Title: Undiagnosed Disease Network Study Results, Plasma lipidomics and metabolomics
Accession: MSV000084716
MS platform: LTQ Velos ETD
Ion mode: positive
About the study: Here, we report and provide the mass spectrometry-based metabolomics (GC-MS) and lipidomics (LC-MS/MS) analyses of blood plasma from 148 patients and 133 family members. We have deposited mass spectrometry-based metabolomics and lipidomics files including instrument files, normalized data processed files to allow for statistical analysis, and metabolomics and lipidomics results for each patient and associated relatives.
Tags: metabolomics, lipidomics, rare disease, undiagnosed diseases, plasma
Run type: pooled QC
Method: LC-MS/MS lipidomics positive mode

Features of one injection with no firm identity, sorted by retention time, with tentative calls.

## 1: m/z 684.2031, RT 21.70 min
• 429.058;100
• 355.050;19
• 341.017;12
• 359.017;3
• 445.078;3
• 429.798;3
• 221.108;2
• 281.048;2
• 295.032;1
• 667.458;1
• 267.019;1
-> Reads as siloxane background ion. This scan alone may not settle the call.

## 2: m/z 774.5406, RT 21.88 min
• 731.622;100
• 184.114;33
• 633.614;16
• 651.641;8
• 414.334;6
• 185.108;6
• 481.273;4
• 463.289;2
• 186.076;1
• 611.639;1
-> Best ion formula, uncertain: C43H78NNaO7P+. This scan alone may not settle the call. Much of the strong signal is not assigned to this ion.

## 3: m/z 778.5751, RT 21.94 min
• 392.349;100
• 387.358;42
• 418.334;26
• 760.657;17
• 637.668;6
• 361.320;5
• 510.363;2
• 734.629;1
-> The ion is C45H81NO7P+. This scan alone may not settle the call.

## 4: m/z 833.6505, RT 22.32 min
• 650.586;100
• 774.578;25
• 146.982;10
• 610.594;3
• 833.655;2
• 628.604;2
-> C47H91N2NaO6P+; most likely C47H91N2O6P as [M+Na]+. No structure assigned.
Peak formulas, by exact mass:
146.982 C2H5NaO4P+
774.578 C44H82NNaO6P+ (C3H9N lost)
833.655 precursor

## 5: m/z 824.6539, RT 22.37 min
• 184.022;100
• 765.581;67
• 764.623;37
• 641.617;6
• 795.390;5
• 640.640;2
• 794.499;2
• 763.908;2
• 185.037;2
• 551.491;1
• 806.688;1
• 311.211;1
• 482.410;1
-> Best ion formula, uncertain: C48H91NO7P+. This scan alone may not settle the call. Much of the strong signal is not assigned to this ion.

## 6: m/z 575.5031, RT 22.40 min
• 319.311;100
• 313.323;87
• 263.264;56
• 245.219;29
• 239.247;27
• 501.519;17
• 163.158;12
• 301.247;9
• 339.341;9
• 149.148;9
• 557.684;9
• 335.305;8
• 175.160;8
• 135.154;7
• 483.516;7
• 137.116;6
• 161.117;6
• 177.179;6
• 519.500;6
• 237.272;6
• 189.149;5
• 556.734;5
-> The ion is C37H67O4+. This scan alone may not settle the call. Much of the strong signal is not assigned to this ion.

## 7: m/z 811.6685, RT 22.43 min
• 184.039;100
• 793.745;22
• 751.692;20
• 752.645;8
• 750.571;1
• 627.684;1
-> Best ion formula, uncertain: C47H92N2O6P+.
Peak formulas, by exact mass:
184.039 C11H6NO2+

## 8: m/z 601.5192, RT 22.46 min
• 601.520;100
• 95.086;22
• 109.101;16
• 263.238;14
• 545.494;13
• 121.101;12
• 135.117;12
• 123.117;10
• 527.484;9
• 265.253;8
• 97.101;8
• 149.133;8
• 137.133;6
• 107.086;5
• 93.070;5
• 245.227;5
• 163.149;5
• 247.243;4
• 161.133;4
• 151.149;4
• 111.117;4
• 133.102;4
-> Best ion formula, uncertain: C39H69O4+.
Peak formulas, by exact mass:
93.070 C7H9+
95.086 C7H11+
97.101 C7H13+
107.086 C8H11+
109.101 C8H13+
111.117 C8H15+
121.101 C9H13+
123.117 C9H15+
133.102 C10H13+
135.117 C10H15+
137.133 C10H17+
149.133 C11H17+
151.149 C11H19+
161.133 C12H17+
163.149 C12H19+
245.227 C18H29+
247.243 C18H31+
263.238 C18H31O+
265.253 C18H33O+
527.484 C36H63O2+ (C3H6O2 lost)
545.494 C36H65O3+ (C3H4O lost)
601.520 precursor

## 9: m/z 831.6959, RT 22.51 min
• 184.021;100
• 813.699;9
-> Best ion formula, uncertain: C47H96N2O7P+. This scan alone may not settle the call. Much of the strong signal is not assigned to this ion.

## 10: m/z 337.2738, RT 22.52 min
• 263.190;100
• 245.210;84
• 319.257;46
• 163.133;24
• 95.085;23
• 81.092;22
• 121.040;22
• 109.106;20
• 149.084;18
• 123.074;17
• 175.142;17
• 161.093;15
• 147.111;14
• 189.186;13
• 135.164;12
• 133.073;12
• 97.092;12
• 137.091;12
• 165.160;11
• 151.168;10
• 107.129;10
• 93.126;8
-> Best ion formula, uncertain: C21H37O3+. Much of the strong signal is not assigned to this ion.

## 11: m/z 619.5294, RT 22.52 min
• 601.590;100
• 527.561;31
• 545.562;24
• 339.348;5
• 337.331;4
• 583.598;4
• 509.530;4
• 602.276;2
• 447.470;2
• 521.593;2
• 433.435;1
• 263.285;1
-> Reads as inorganic or metal-containing ion.

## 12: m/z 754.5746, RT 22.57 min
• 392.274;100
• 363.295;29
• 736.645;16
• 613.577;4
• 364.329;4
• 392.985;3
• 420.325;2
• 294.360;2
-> Best ion formula, uncertain: C43H81NO7P+.

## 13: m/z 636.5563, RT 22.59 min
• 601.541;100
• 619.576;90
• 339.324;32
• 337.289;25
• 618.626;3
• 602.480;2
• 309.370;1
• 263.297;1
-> Reads as inorganic or metal-containing ion.

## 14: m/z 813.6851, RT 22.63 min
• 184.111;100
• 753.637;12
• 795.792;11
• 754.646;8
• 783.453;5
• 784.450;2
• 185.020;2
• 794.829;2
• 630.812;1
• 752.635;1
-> [M+H]+ of SM 42:2;O2, C47H93N2O6P. This scan alone may not settle the call.
Peak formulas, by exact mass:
184.111 C6H19NO3P+
754.646 C45H89NO5P+ (C2H5NO lost)

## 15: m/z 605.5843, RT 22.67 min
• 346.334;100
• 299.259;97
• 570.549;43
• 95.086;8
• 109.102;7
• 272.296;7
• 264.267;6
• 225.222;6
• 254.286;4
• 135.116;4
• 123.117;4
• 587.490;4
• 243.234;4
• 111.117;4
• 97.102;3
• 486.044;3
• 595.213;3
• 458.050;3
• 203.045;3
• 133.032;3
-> Losses from the precursor: H2O + NH3 to 570.549. Small ions: 109.102 C8H13+, 95.086 C7H11+.

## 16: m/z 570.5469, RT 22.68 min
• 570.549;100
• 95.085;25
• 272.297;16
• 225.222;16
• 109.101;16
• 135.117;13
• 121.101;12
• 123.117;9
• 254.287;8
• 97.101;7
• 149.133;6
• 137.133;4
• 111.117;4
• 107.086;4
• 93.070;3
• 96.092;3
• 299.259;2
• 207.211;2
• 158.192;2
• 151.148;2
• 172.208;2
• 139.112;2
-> Best ion formula, uncertain: C35H72NO4+. This scan alone may not settle the call.
Peak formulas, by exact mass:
93.070 C7H9+
95.085 C7H11+
97.101 C7H13+
107.086 C8H11+
109.101 C8H13+
111.117 C8H15+
121.101 C9H13+
123.117 C9H15+
135.117 C10H15+
137.133 C10H17+
139.112 C9H15O+
149.133 C11H17+
151.148 C11H19+
207.211 C15H27+
225.222 C15H29O+
299.259 C18H35O3+
570.549 precursor

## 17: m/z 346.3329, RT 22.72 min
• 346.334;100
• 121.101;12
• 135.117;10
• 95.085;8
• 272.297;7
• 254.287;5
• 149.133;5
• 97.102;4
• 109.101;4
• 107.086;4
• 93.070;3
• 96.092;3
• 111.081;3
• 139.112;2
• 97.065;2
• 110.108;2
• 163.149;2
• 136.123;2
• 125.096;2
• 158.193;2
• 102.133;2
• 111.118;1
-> Tentative formulas, best first: C20H44NO3+, score 0.22. Small ions: 139.112 C9H15O+, 135.117 C10H15+, 125.096 C8H13O+, 121.101 C9H13+, 111.081 C7H11O+, 109.101 C8H13+, 107.086 C8H11+, 97.102 C7H13+, 97.065 C6H9O+, 95.085 C7H11+, 93.070 C7H9+.

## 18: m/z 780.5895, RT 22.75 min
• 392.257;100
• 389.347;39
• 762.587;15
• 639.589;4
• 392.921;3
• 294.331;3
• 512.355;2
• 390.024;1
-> A weak lead: PE 40:3, C45H84NO8P, [M+H-H2O]+. This scan alone may not settle the call.
Peak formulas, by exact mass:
392.257 C19H39NO5P+

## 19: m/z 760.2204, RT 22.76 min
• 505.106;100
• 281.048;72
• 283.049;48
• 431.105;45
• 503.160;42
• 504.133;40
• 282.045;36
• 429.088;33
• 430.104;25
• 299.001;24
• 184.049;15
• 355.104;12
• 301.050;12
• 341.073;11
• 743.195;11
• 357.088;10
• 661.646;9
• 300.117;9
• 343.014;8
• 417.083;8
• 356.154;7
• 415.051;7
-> Reads as siloxane background ion. This scan alone may not settle the call.

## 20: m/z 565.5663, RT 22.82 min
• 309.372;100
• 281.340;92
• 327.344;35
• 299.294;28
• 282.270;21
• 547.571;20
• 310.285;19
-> The ion is C36H73N2O2+. This scan alone may not settle the call. Much of the strong signal is not assigned to this ion.

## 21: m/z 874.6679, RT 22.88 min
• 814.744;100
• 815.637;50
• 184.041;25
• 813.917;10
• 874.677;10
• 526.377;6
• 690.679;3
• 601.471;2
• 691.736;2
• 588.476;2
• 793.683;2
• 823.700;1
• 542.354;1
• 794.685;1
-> Best ion formula, uncertain: C52H93NO7P+. This scan alone may not settle the call. Much of the strong signal is not assigned to this ion.

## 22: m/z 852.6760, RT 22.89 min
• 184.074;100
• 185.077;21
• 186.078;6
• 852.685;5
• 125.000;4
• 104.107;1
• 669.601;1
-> Likely the lipid PC O-42:5 (C50H92NO7P, [M+H]+). What was isolated is the M+2 isotope of that ion.
